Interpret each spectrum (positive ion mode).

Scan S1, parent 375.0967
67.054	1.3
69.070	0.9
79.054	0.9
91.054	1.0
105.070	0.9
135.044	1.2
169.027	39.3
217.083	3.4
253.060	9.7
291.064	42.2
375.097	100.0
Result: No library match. Formula candidates: C13H19N4O7S+ (score 0.20, explains 81%). tR 217 s.

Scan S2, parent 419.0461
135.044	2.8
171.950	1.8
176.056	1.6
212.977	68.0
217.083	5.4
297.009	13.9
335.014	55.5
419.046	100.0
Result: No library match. No formula scored well. tR 217 s.

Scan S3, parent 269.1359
55.055	1.1 [C4H7+]
62.060	0.9
67.055	2.6 [C5H7+]
69.070	1.0 [C5H9+]
74.060	0.7
74.071	1.0
79.054	2.0 [C6H7+ (C6H15NaO5 lost)]
81.070	2.5 [C6H9+ (C6H13NaO5 lost)]
91.054	2.1 [C7H7+ (C5H15NaO5 lost)]
93.070	2.4 [C7H9+ (C5H13NaO5 lost)]
95.085	2.3 [C7H11+ (C5H11NaO5 lost)]
104.107	0.9
105.070	1.2 [C8H9+ (C4H13NaO5 lost)]
107.086	1.2 [C8H11+ (C4H11NaO5 lost)]
110.071	0.7
117.070	0.9 [C9H9+ (C3H13NaO5 lost)]
119.085	1.1 [C9H11+ (C3H11NaO5 lost)]
121.101	0.8
131.085	1.4 [C10H11+ (C2H11NaO5 lost)]
133.101	0.9 [C10H13+ (C2H9NaO5 lost)]
145.101	1.1 [C11H13+ (CH9NaO5 lost)]
159.117	0.7
197.115	8.0 [C9H18NaO3+ (C3H4O2 lost)]
239.154	1.6
251.154	16.3
254.116	0.8
257.104	0.8
269.136	100.0 [C12H22NaO5+ (precursor)]
Result: Tentative composition C12H22NaO5+. This spectrum alone may not be enough to confirm it. (p = 0.75). tR 221 s.

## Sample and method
Source given for the study: environmental samples
MS platform: Q Exactive
Sample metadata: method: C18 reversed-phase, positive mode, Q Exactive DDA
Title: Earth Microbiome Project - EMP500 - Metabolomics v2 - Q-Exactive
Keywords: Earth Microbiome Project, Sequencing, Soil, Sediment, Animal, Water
